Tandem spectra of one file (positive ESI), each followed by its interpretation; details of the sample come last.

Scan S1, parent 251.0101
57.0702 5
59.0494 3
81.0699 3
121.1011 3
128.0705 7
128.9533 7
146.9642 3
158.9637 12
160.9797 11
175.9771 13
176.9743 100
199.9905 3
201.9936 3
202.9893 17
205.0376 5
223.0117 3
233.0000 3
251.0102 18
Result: No annotation. It comes off at 1.1 min.

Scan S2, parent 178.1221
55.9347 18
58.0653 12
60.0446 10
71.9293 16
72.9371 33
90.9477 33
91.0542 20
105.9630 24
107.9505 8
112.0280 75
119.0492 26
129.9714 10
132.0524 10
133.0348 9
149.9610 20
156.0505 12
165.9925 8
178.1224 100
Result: Ion formula probably C11H16NO+. Much of the strong signal is not assigned to this ion. It comes off at 1.1 min.

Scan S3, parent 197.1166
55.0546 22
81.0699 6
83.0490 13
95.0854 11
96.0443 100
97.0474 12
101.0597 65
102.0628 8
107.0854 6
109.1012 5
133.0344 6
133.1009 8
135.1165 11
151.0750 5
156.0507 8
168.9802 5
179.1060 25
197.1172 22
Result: Composition C11H17O3+; not identified further. Confidence 1.00. It comes off at 1.1 min.
Fragment ions: 55.0546: C4H7+ (loss of C7H10O3); 81.0699: C6H9+ (loss of C5H8O3); 83.0490: C5H7O+ (loss of C6H10O2); 95.0854: C7H11+ (loss of C4H6O3); 101.0597: C5H9O2+ (loss of C6H8O); 107.0854: C8H11+ (loss of C3H6O3); 109.1012: C8H13+ (loss of C3H4O3); 133.1009: C10H13+ (loss of CH2O2 + H2O); 135.1165: C10H15+ (loss of CH2O3); 151.0750: C9H11O2+ (loss of C2H6O); 179.1060: C11H15O2+ (loss of H2O); 197.1172: C11H17O3+ precursor

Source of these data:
Organism: Gorilla gorilla
Acquired on: Q Exactive
Extract: 50% methanol
Material: feces
Method: LC-MS/MS, Q Exactive, DDA
Study: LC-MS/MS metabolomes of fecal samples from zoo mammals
Keywords: Feces
